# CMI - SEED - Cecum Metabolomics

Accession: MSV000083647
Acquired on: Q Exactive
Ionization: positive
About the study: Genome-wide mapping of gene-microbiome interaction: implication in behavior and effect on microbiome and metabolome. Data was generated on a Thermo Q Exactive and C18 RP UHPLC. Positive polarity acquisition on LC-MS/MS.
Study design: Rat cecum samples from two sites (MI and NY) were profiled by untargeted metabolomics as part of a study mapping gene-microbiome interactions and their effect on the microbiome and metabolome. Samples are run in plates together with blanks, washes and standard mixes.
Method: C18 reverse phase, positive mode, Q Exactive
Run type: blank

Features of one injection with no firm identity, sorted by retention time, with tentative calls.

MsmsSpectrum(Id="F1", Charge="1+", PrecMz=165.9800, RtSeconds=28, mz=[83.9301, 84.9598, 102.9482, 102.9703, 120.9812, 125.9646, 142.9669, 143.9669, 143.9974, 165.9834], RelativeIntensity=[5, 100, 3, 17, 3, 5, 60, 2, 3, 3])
Likely inorganic or metal-containing ion. Confidence 0.80.

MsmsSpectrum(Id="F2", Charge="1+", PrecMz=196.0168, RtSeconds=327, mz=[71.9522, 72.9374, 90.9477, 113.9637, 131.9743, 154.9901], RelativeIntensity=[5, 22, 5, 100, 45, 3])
Likely inorganic or metal-containing ion. Confidence 0.80.

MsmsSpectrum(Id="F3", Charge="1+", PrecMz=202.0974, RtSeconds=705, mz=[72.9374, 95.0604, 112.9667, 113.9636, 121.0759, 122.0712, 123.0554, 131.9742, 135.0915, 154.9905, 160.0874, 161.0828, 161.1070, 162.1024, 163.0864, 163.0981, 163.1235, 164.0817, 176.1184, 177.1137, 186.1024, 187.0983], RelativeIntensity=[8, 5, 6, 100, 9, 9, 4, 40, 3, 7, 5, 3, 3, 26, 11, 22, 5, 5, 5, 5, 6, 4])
Formula: undetermined. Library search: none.

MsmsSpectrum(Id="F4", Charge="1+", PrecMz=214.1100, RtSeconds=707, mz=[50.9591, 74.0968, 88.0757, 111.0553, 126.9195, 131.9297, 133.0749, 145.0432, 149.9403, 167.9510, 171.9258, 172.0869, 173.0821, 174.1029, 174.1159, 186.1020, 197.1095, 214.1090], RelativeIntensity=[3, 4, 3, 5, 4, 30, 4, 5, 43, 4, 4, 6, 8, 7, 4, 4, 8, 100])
Formula: undetermined. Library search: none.

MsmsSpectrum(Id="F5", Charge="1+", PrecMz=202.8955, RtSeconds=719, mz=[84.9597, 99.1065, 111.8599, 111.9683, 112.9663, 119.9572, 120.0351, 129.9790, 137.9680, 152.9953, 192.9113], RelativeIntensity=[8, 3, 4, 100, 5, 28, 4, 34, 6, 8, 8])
Likely inorganic or metal-containing ion. Confidence 0.80.
